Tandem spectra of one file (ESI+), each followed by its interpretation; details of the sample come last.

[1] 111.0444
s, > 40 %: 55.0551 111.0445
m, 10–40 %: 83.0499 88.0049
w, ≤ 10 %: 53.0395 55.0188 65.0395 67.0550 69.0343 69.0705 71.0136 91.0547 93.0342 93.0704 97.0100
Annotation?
Precursor loses CO to 83.0499, CH2O2 to 65.0395. Fragments: 83.0499 C5H7O+, 65.0395 C5H5+, 55.0551 C4H7+. Ion C6H7O2+, likely [M+H]+ of C6H6O2; structure open. CE 27.5.
Chance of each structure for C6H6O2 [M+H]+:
- 5-Methylfurfural, Cc1ccc(C=O)o1: 27%
- Hydroquinone, Oc1ccc(O)cc1: 7%
- 2H-pyran-4-carbaldehyde, O=CC1=CCOC=C1: 3%
- none of these: 63%

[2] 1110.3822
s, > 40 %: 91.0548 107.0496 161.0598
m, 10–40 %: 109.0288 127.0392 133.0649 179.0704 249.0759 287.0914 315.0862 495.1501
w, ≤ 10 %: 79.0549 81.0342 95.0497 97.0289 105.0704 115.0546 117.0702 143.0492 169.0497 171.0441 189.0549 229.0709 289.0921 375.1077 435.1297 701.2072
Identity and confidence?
By mass alone: 127.0392 C6H7O3+, 107.0496 C7H7O+, 91.0548 C7H7+. Commonly read as 91.0548 (benzyl or tropylium), though other structures fit. CE 27.5.

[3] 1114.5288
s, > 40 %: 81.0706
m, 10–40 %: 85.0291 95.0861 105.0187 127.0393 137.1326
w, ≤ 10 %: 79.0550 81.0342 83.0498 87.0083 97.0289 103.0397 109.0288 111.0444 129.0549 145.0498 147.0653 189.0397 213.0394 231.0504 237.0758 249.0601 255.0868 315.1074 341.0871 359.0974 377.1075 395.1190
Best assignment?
By mass alone: 137.1326 C10H17+, 85.0291 C4H5O2+, 81.0706 C6H9+. CE 27.5.

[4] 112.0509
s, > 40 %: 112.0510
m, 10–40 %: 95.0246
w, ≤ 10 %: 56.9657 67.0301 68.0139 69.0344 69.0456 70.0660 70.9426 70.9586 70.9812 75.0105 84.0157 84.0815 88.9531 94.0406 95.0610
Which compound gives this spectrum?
Precursor loses NH3 to 95.0246, H2O to 94.0406, HNCO to 69.0456. Ion formula probably C4H6N3O+. The call may need more than this one scan. CE 27.5.
Chance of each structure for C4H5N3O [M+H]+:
- Cytosine, N=c1ccnc(O)[nH]1: 47%
- none of these: 53%

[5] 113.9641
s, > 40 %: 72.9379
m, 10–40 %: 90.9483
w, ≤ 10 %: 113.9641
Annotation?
Reads as iron adduct ion (FeC2H4NO+). CE 27.5.

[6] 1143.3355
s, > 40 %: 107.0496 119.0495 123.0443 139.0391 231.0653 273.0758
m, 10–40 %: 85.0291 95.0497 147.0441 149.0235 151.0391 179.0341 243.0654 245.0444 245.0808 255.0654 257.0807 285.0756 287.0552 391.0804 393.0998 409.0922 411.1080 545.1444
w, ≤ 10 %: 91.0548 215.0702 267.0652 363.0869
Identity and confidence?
By mass alone: 139.0391 C7H7O3+, 123.0443 C7H7O2+, 107.0496 C7H7O+. CE 27.5.

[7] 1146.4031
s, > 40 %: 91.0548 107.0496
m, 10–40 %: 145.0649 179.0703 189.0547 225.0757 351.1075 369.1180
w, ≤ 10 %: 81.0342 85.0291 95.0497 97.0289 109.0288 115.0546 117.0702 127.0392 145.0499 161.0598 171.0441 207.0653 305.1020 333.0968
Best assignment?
Ion formula probably C54H68NO26+. CE 27.5.

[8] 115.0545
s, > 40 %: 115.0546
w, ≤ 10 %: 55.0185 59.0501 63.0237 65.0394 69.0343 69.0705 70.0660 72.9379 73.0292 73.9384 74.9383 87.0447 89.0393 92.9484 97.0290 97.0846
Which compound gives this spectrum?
By mass alone: 89.0393 C7H5+. CE 27.5.

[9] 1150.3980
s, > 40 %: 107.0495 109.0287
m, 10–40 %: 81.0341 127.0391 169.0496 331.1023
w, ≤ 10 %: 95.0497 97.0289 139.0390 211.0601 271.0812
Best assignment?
Assigned ions: 109.0287 C6H5O2+, 107.0495 C7H7O+. Tentatively CC(=O)OCC1OC(Oc2ccc(COC(=O)C(CC(=O)OCc3ccc(OC4OC(CO)C(O)C(O)C4O)cc3)(Cc3ccccc3)OC3OC(COC(C)=O)C(OC(C)=O)C(OC(C)=O)C3OC(C)=O)cc2)C(O)C(O)C1O or a related isomer (C53H64O27, [M+NH4]+). Likely class: Organooxygen compounds. CE 27.5.
Chance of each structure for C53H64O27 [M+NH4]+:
- CC(=O)OCC1OC(Oc2ccc(COC(=O)C(CC(=O)OCc3ccc(OC4OC(CO)C(O)C(O)C4O)cc3)(Cc3ccccc3)OC3OC(COC(C)=O)C(OC(C)=O)C(OC(C)=O)C3OC(C)=O)cc2)C(O)C(O)C1O: 56%
- none of these: 44%

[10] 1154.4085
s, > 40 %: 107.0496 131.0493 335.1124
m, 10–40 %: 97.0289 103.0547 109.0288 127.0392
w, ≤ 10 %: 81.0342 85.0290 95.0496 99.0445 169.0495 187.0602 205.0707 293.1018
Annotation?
Tentatively CC(=O)OCC1OC(Oc2ccc(COC(=O)C(CC(=O)OCc3ccc(OC4OC(CO)C(O)C(O)C4O)cc3)(Cc3ccccc3)OC3OC(CO)C(O)C(O)C3OC(C)=O)cc2)C(O)C(OC(=O)C=Cc2ccccc2)C1O or a related isomer (C56H64O25, [M+NH4]+). Likely class: Organooxygen compounds. CE 27.5.
Chance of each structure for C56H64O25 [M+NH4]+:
- CC(=O)OCC1OC(Oc2ccc(COC(=O)C(CC(=O)OCc3ccc(OC4OC(CO)C(O)C(O)C4O)cc3)(Cc3ccccc3)OC3OC(CO)C(O)C(O)C3OC(C)=O)cc2)C(O)C(OC(=O)C=Cc2ccccc2)C1O: 24%
- CC(=O)OCC1OC(Oc2ccc(COC(=O)C(CC(=O)OCc3ccc(OC4OC(CO)C(O)C(O)C4O)cc3)(Cc3ccccc3)OC3OC(CO)C(O)C(O)C3OC(C)=O)cc2)C(O)C(O)C1OC(=O)C=Cc1ccccc1: 20%
- CC(=O)OCC1OC(OC(CC(=O)OCc2ccc(OC3OC(CO)C(O)C(O)C3O)cc2)(Cc2ccccc2)C(=O)OCc2ccc(OC3OC(CO)C(O)C(OC(=O)C=Cc4ccccc4)C3O)cc2)C(OC(C)=O)C(O)C1O: 9%
- CC(=O)OC1C(OC(CC(=O)OCc2ccc(OC3OC(CO)C(O)C(O)C3O)cc2)(Cc2ccccc2)C(=O)OCc2ccc(OC3OC(CO)C(O)C(OC(=O)C=Cc4ccccc4)C3O)cc2)OC(CO)C(O)C1OC(C)=O: 8%
- none of these: 39%

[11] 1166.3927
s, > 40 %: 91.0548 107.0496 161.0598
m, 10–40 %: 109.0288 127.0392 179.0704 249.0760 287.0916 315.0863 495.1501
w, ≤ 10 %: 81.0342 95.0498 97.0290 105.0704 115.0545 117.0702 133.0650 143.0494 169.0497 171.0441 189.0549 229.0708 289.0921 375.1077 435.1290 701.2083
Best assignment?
By mass alone: 127.0392 C6H7O3+, 107.0496 C7H7O+, 91.0548 C7H7+. Commonly read as 91.0548 (benzyl or tropylium), though other structures fit. CE 27.5.

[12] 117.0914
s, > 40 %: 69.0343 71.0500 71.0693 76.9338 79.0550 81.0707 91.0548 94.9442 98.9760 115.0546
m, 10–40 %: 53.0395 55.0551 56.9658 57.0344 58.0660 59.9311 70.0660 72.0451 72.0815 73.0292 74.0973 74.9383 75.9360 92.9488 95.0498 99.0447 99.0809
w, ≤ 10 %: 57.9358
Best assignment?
Precursor loses H2O to 99.0809, 2 H2O to 81.0707, C2H6O to 71.0500. By mass alone: 99.0809 C6H11O+. CE 27.5.

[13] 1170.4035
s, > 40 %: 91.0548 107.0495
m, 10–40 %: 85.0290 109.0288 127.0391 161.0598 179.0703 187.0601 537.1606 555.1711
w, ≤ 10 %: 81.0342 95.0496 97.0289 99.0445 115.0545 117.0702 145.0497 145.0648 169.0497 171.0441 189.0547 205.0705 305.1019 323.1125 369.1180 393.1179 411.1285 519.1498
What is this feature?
By mass alone: 127.0391 C6H7O3+, 107.0495 C7H7O+, 91.0548 C7H7+. Commonly read as 91.0548 (benzyl or tropylium), though other structures fit. CE 27.5.

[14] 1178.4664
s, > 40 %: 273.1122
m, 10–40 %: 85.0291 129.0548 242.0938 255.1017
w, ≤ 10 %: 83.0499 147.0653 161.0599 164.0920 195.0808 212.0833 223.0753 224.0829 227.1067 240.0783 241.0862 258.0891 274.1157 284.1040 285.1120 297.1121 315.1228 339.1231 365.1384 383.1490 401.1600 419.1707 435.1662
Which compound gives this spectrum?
By mass alone: 129.0548 C6H9O3+, 85.0291 C4H5O2+. CE 27.5.

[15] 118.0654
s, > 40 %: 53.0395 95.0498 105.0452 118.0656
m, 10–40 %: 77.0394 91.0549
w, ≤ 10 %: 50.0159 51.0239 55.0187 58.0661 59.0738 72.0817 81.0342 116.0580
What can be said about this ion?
Precursor loses HCN to 91.0549. Ion formula probably C8H8N+. CE 27.5.

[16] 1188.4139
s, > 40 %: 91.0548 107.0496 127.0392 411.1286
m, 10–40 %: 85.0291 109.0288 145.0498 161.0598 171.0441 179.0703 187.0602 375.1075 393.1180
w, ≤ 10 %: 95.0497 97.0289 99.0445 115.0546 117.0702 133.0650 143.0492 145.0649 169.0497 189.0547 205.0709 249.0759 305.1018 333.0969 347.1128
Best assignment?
By mass alone: 127.0392 C6H7O3+, 107.0496 C7H7O+, 91.0548 C7H7+. Commonly read as 91.0548 (benzyl or tropylium), though other structures fit. CE 27.5.

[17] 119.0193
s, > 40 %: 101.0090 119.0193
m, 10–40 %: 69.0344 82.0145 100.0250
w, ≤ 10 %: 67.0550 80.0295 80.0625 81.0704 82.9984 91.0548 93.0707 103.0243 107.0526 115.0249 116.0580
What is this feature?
Reads as magnesium adduct ion (MgC2H7O4+). CE 27.5.

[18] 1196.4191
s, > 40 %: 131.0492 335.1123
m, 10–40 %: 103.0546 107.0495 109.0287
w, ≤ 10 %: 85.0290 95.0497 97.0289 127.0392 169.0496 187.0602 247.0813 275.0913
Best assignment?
Ion formula probably C58H70NO26+. CE 27.5.
Chance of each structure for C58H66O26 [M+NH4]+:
- CC(=O)OCC1OC(OC(CC(=O)OCc2ccc(OC3OC(CO)C(O)C(O)C3O)cc2)(Cc2ccccc2)C(=O)OCc2ccc(OC3OC(COC(C)=O)C(OC(=O)C=Cc4ccccc4)C(O)C3O)cc2)C(OC(C)=O)C(O)C1O: 34%
- none of these: 66%

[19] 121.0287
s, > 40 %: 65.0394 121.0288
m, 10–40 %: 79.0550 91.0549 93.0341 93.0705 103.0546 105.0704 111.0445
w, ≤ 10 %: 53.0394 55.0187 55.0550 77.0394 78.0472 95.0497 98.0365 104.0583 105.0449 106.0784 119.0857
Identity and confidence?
Precursor loses CO to 93.0341. Peaks explained: 93.0341 C6H5O+, 65.0394 C5H5+. [M+H-H2O]+ of C7H6O3, probably Salicylic acid, O=C(O)c1ccccc1O. CE 27.5.

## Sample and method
Source given for the study: Arundina graminifolia
Instrument: Q Exactive
Study: Reference metabolome of Arundina graminifolia, several tissues, redundant spectra removed
